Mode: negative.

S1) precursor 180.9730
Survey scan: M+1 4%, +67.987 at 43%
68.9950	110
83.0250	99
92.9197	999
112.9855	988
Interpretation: Likely inorganic or metal-containing ion. Retention time: 14.1 min. CE 40.

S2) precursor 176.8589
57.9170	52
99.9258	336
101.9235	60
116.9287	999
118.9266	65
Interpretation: Likely inorganic or metal-containing ion. The spectrum may be mixed. Retention time: 14.2 min. CE 40.

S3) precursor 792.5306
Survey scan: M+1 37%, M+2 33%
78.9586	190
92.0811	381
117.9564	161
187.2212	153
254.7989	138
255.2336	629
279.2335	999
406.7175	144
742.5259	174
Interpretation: C42H80ClNO8P-; most likely C42H80NO8P as [M+Cl]-. No structure assigned. Retention time: 14.2 min. CE 40.
Assigned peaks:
  255.2336: C16H31O2-
  279.2335: C18H31O2-

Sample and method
Species: Canis lupus familiaris
MS platform: Thermo Q Exactive Orbitrap
This injection: material: serum; chromatography: Reversed phase; ACE Excel 2 C18-PFP (100 x 2.1mm, 2um)
Study: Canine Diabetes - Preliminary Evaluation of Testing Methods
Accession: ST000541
